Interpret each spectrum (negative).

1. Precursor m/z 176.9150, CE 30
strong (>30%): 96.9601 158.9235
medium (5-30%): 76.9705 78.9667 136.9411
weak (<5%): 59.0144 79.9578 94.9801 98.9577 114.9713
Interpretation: Likely inorganic or metal-containing ion. Confidence 0.80. The spectrum may be mixed. It comes off at 6.9 min.

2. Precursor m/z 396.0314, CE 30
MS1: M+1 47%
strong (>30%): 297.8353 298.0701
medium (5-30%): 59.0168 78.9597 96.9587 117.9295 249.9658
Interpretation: Likely inorganic or metal-containing ion. Confidence 0.80. It comes off at 6.9 min.

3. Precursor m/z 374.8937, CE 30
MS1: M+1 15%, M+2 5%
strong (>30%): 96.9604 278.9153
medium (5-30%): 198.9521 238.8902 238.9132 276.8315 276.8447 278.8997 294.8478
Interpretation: Likely inorganic or metal-containing ion. Confidence 0.80. It comes off at 6.9 min.

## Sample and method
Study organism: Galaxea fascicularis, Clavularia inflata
MS platform: ABI Sciex 6600 TripleTOF
Study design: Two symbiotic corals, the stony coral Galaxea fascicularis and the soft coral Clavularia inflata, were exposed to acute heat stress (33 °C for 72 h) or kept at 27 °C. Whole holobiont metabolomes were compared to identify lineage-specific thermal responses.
Sample: material: whole coral holobiont; treatment: control (27 °C); method: HILIC, negative mode; time: 72 h; chromatography: HILIC; ACQUITY UPLC BEH Amide (100 x 2.1mm,1.7um)
Title: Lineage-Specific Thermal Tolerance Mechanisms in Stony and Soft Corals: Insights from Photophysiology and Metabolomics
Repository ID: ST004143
